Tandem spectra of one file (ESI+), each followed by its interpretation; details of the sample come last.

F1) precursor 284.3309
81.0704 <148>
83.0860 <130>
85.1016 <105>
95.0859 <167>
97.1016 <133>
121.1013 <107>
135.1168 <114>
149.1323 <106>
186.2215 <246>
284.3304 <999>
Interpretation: Tentative composition C19H42N+. This scan alone may not settle the call. Eluted at 416 s.

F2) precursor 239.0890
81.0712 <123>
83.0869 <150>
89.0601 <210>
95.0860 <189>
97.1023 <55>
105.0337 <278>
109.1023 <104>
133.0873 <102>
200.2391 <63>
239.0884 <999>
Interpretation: Tentatively Lactone G (AA-DEG), O=C1CCCCC(=O)OCCOCCO1 (C10H16O5, [M+Na]+). This ion alone may not settle the call. Estimated probability 0.58. Eluted at 416 s.
Annotated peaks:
m/z 239.0884 C10H16NaO5+ precursor
m/z 133.0873 C6H13O3+ loss of C4H3NaO2
m/z 109.1023 C8H13+ loss of C2H3NaO5
m/z 105.0337 C7H5O+ loss of C3H11NaO4
m/z 97.1023 C7H13+ loss of C3H3NaO5
m/z 95.0860 C7H11+ loss of C3H5NaO5
m/z 89.0601 C4H9O2+ loss of C6H7NaO3
m/z 83.0869 C6H11+ loss of C4H5NaO5
m/z 81.0712 C6H9+ loss of C4H7NaO5

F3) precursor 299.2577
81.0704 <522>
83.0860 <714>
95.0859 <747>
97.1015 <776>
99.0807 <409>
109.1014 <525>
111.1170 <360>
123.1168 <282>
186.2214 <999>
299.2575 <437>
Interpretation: C18H35O3+; most likely C18H34O3 as [M+H]+. No structure assigned. Estimated probability 0.77. Eluted at 417 s.
Possible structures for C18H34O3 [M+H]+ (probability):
FA 18:1+1O, CCCCCCCCC1OC1CCCCCCCC(=O)O: 10%
something else: 90%
Annotated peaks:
m/z 299.2575 C18H35O3+ precursor
m/z 123.1168 C9H15+ loss of C9H20O3
m/z 111.1170 C8H15+ loss of C10H20O3
m/z 109.1014 C8H13+ loss of C10H22O3
m/z 99.0807 C6H11O+
m/z 97.1015 C7H13+
m/z 95.0859 C7H11+
m/z 83.0860 C6H11+
m/z 81.0704 C6H9+

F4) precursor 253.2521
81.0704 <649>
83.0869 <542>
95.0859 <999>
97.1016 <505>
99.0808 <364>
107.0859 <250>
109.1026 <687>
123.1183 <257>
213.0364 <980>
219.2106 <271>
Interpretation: Ion formula C17H33O+; adduct and structure open. This scan alone may not settle the call. Estimated probability 0.94. Eluted at 417 s.
Annotated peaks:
m/z 219.2106 C16H27+ loss of CH6O
m/z 123.1183 C9H15+ loss of C8H18O
m/z 109.1026 C8H13+ loss of C9H20O
m/z 107.0859 C8H11+ loss of C9H22O
m/z 99.0808 C6H11O+ loss of C11H22
m/z 97.1016 C7H13+ loss of C10H20O
m/z 95.0859 C7H11+ loss of C10H22O
m/z 83.0869 C6H11+ loss of C11H22O
m/z 81.0704 C6H9+ loss of C11H24O

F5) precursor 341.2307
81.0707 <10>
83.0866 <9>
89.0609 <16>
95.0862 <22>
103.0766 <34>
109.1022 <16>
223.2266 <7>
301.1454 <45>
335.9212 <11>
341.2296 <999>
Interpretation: C17H34NaO5+; most likely C17H34O5 as [M+Na]+. No structure assigned. This ion alone may not settle the call. Estimated probability 0.92. Eluted at 418 s.
Annotated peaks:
m/z 341.2296 C17H34NaO5+ precursor
m/z 109.1022 C8H13+
m/z 103.0766 C5H11O2+
m/z 95.0862 C7H11+
m/z 83.0866 C6H11+
m/z 81.0707 C6H9+

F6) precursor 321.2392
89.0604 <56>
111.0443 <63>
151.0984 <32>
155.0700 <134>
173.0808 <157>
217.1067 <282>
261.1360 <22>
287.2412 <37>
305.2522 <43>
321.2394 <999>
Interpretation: Tentative composition C18H34NaO3+. This scan alone may not settle the call. Eluted at 418 s.

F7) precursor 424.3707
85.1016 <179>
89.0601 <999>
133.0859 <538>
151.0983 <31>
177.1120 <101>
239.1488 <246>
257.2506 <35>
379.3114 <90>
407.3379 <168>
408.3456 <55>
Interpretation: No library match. No formula scored well. Low-mass fragments fit 89.0601 C4H9O2+, 85.1016 C6H13+. Possible markers: 89.0601 (polyethylene glycol unit). Eluted at 419 s.

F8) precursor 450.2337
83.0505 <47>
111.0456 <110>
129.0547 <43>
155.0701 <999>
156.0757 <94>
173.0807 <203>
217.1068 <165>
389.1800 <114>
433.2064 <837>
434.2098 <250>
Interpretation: [M+NH4]+ of C20H32O10, probably 1,4,7,14,17,20-hexaoxacyclohexacosane-8,13,21,26-tetrone, O=C1CCCCC(=O)OCCOCCOC(=O)CCCCC(=O)OCCOCCO1. Estimated probability 0.74. Eluted at 423 s.
Possible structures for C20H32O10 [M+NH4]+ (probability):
1,4,7,14,17,20-hexaoxacyclohexacosane-8,13,21,26-tetrone, O=C1CCCCC(=O)OCCOCCOC(=O)CCCCC(=O)OCCOCCO1: 74%
something else: 26%
Annotated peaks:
m/z 433.2064 C20H33O10+ loss of NH3
m/z 389.1800 C18H29O9+ loss of C2H7NO
m/z 217.1068 C10H17O5+
m/z 173.0807 C8H13O4+
m/z 155.0701 C8H11O3+
m/z 129.0547 C6H9O3+
m/z 111.0456 C6H7O2+
m/z 83.0505 C5H7O+

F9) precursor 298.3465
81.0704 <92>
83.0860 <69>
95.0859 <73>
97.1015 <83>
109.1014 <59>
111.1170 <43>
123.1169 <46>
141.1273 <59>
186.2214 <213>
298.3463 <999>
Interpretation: Tentative composition C20H44N+. This scan alone may not settle the call. Eluted at 425 s.

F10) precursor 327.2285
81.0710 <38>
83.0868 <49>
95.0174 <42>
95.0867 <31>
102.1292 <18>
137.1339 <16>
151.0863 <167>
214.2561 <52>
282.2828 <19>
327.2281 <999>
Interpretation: Tentative composition C20H32NaO2+. This scan alone may not settle the call. Eluted at 426 s.

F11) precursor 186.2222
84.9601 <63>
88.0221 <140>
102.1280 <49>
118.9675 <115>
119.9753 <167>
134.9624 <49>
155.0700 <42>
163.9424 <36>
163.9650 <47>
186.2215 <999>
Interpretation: Tentative composition C12H28N+. This scan alone may not settle the call. Eluted at 426 s.

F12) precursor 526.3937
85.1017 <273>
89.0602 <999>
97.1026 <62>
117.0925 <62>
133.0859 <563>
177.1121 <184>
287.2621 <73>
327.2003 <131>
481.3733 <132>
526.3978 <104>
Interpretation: C26H56NO9+; most likely C26H52O9 as [M+NH4]+. No structure assigned. Likely class: Carboxylic acids and derivatives. Estimated probability 0.81. Eluted at 427 s.
Possible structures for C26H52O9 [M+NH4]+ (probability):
CCCCCCCCCCCOCCOCCOCCOCCOCCOCCOCCOC=O (in silico): 14%
something else: 86%
Annotated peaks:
m/z 526.3978 C26H56NO9+ precursor
m/z 481.3733 C25H53O8+ loss of CH3NO
m/z 327.2003 C14H31O8+ loss of C12H25NO
m/z 177.1121 C8H17O4+
m/z 133.0859 C6H13O3+
m/z 117.0925 C6H13O2+
m/z 97.1026 C7H13+
m/z 89.0602 C4H9O2+
m/z 85.1017 C6H13+

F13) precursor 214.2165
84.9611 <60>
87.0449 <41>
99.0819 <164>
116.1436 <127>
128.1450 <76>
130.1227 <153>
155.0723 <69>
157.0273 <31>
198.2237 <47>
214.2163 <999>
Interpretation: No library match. Formula candidates: C13H28NO+ (score 0.55, explains 57%). The first would be C13H27NO as [M+H]+. If C13H28NO+: peaks explained: 130.1227 C7H16NO+, 128.1450 C8H18N+, 116.1436 C7H18N+, 99.0819 C6H11O+. Eluted at 428 s.

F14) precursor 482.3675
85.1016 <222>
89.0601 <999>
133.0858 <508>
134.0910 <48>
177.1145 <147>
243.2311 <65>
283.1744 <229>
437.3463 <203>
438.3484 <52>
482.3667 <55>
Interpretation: C24H52NO8+; most likely C24H48O8 as [M+NH4]+. No structure assigned. Estimated probability 0.85. Eluted at 431 s.
Annotated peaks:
m/z 482.3667 C24H52NO8+ precursor
m/z 437.3463 C23H49O7+ loss of CH3NO
m/z 283.1744 C12H27O7+ loss of C12H25NO
m/z 243.2311 C15H31O2+
m/z 177.1145 C8H17O4+
m/z 133.0858 C6H13O3+
m/z 89.0601 C4H9O2+
m/z 85.1016 C6H13+

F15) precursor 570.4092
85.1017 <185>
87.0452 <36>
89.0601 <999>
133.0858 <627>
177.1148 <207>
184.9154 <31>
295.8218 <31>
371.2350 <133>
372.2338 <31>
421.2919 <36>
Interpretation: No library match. No formula scored well. Low-mass fragments fit 89.0601 C4H9O2+, 85.1017 C6H13+. Possible markers: 89.0601 (polyethylene glycol unit). Eluted at 432 s.

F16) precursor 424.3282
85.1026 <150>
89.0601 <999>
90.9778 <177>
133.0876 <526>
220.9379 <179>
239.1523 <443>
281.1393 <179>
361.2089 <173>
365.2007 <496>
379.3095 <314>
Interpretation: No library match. No formula scored well. Mass differences fit CH3NO to 379.3095. Low-mass fragments fit 89.0601 C4H9O2+, 85.1026 C6H13+. Possible markers: 89.0601 (polyethylene glycol unit). Eluted at 432 s.

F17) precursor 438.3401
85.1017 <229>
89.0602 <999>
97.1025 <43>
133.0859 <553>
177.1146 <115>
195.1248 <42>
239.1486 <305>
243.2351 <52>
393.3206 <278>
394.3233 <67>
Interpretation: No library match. Formula candidates: C22H48NO7+ (score 0.14, explains 85%). Mass differences fit CH3NO to 393.3206. Low-mass fragments fit 89.0602 C4H9O2+, 85.1017 C6H13+. Possible markers: 89.0602 (polyethylene glycol unit). Eluted at 434 s.

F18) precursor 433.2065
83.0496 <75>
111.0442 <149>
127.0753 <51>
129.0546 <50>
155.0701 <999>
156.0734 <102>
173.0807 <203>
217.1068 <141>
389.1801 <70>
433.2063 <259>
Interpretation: Tentatively 1,4,7,14,17,20-hexaoxacyclohexacosane-8,13,21,26-tetrone, O=C1CCCCC(=O)OCCOCCOC(=O)CCCCC(=O)OCCOCCO1 (C20H32O10, [M+H]+). Likely class: Carboxylic acids and derivatives. Estimated probability 0.67. Eluted at 434 s.
Possible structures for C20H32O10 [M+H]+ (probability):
1,4,7,14,17,20-hexaoxacyclohexacosane-8,13,21,26-tetrone, O=C1CCCCC(=O)OCCOCCOC(=O)CCCCC(=O)OCCOCCO1: 67%
something else: 33%
Annotated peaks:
m/z 433.2063 C20H33O10+ precursor
m/z 389.1801 C18H29O9+ loss of C2H4O
m/z 217.1068 C10H17O5+
m/z 173.0807 C8H13O4+
m/z 155.0701 C8H11O3+
m/z 129.0546 C6H9O3+
m/z 127.0753 C7H11O2+
m/z 111.0442 C6H7O2+
m/z 83.0496 C5H7O+

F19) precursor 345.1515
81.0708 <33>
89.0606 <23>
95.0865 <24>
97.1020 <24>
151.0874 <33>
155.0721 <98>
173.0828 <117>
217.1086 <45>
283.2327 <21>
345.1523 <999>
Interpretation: Tentative composition C16H25O8+. Estimated probability 0.67. Eluted at 442 s.
Annotated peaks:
m/z 345.1523 C16H25O8+ precursor
m/z 217.1086 C10H17O5+ loss of C6H8O3
m/z 173.0828 C8H13O4+ loss of C8H12O4
m/z 155.0721 C8H11O3+ loss of C8H14O5
m/z 97.1020 C7H13+
m/z 95.0865 C7H11+
m/z 89.0606 C4H9O2+
m/z 81.0708 C6H9+

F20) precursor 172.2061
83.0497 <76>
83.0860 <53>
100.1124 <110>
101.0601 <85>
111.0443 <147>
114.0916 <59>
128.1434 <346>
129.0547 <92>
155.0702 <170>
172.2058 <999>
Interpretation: Tentative composition C11H26N+. The call may need more than this one scan. Eluted at 443 s.

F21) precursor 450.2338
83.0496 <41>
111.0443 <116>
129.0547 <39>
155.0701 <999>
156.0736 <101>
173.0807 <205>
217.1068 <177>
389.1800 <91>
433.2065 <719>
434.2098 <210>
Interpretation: [M+NH4]+ of C20H32O10, probably 1,4,7,14,17,20-hexaoxacyclohexacosane-8,13,21,26-tetrone, O=C1CCCCC(=O)OCCOCCOC(=O)CCCCC(=O)OCCOCCO1. Estimated probability 0.74. Eluted at 445 s.
Possible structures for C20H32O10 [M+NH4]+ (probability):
1,4,7,14,17,20-hexaoxacyclohexacosane-8,13,21,26-tetrone, O=C1CCCCC(=O)OCCOCCOC(=O)CCCCC(=O)OCCOCCO1: 74%
something else: 26%
Annotated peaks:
m/z 433.2065 C20H33O10+ loss of NH3
m/z 389.1800 C18H29O9+ loss of C2H7NO
m/z 217.1068 C10H17O5+
m/z 173.0807 C8H13O4+
m/z 155.0701 C8H11O3+
m/z 111.0443 C6H7O2+
m/z 83.0496 C5H7O+

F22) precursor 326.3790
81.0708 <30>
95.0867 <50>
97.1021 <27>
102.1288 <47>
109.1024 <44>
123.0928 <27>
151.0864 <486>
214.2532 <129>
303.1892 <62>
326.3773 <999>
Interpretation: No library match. No formula scored well. Low-mass fragments fit 123.0928 C7H11N2+, 109.1024 C8H13+, 102.1288 C6H16N+, 97.1021 C7H13+, 95.0867 C7H11+, 81.0708 C6H9+. Eluted at 446 s.

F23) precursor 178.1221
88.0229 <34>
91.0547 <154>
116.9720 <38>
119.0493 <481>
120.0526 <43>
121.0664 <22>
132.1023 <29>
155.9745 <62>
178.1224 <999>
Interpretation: Ion formula C11H16NO+; adduct and structure open. This scan alone may not settle the call. Estimated probability 0.92. Eluted at 447 s.
Annotated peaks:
m/z 178.1224 C11H16NO+ precursor
m/z 121.0664 C8H9O+ loss of C3H7N
m/z 119.0493 C8H7O+ loss of C3H9N
m/z 91.0547 C7H7+ loss of C4H9NO

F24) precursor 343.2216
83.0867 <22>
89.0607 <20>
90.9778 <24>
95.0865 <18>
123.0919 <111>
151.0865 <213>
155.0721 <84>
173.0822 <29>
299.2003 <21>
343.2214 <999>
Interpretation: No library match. Formula candidates: C17H31N2O5+ (score 0.19, explains 89%). Low-mass fragments fit 95.0865 C7H11+, 89.0607 C4H9O2+, 83.0867 C6H11+. Eluted at 448 s.

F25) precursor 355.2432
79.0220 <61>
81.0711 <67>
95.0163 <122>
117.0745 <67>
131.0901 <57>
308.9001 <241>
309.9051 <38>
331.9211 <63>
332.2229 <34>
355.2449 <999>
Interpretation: Ion formula C18H36NaO5+; adduct and structure open. This ion alone may not settle the call. Eluted at 449 s.

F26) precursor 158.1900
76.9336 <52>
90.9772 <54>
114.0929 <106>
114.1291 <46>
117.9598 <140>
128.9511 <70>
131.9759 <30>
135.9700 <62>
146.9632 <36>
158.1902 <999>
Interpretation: Reads as inorganic or metal-containing ion. This scan alone may not settle the call. Estimated probability 0.78. Eluted at 452 s.

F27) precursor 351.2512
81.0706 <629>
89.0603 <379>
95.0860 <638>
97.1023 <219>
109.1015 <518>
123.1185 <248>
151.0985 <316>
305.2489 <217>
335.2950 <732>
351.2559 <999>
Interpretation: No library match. No formula scored well. Low-mass fragments fit 123.1185 C9H15+, 97.1023 C7H13+, 95.0860 C7H11+, 89.0603 C4H9O2+, 81.0706 C6H9+. Possible markers: 89.0603 (polyethylene glycol unit). Eluted at 453 s.

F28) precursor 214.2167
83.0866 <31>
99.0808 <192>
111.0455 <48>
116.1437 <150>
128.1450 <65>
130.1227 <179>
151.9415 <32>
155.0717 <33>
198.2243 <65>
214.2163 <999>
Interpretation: C13H28NO+; most likely C13H27NO as [M+H]+. No structure assigned. This scan alone may not settle the call. Estimated probability 0.91. Eluted at 454 s.
Annotated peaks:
m/z 214.2163 C13H28NO+ precursor
m/z 130.1227 C7H16NO+ loss of C6H12
m/z 128.1450 C8H18N+ loss of C5H10O
m/z 116.1437 C7H18N+ loss of C6H10O
m/z 99.0808 C6H11O+ loss of C7H17N
m/z 83.0866 C6H11+ loss of C7H17NO

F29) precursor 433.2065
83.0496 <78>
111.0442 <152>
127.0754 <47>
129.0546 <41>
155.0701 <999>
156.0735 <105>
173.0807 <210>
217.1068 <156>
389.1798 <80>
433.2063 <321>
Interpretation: Tentatively 1,4,7,14,17,20-hexaoxacyclohexacosane-8,13,21,26-tetrone, O=C1CCCCC(=O)OCCOCCOC(=O)CCCCC(=O)OCCOCCO1 (C20H32O10, [M+H]+). Likely class: Carboxylic acids and derivatives. Estimated probability 0.67. Eluted at 456 s.
Possible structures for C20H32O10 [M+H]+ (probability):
1,4,7,14,17,20-hexaoxacyclohexacosane-8,13,21,26-tetrone, O=C1CCCCC(=O)OCCOCCOC(=O)CCCCC(=O)OCCOCCO1: 67%
something else: 33%
Annotated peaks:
m/z 433.2063 C20H33O10+ precursor
m/z 389.1798 C18H29O9+ loss of C2H4O
m/z 217.1068 C10H17O5+
m/z 173.0807 C8H13O4+
m/z 155.0701 C8H11O3+
m/z 129.0546 C6H9O3+
m/z 127.0754 C7H11O2+
m/z 111.0442 C6H7O2+
m/z 83.0496 C5H7O+

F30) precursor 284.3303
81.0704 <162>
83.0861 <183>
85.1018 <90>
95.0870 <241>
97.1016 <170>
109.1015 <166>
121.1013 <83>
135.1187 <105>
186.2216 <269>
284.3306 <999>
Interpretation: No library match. Formula candidates: C19H42N+ (score 0.52, explains 77%). If C19H42N+: fragment formulas: 186.2216 C12H28N+, 97.1016 C7H13+, 85.1018 C6H13+, 83.0861 C6H11+. Eluted at 458 s.

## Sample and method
Organism or sample type: Homo sapiens
Acquired on: Q Exactive
Study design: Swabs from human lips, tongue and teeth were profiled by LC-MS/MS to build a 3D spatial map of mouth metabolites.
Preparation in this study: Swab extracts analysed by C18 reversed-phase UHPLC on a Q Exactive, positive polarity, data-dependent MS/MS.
Material: mouth swab
Method: C18 RP-UHPLC, Q Exactive, positive mode
Dataset: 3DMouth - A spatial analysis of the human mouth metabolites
Keywords: Human, Swab, Mouth, Teeth
Repository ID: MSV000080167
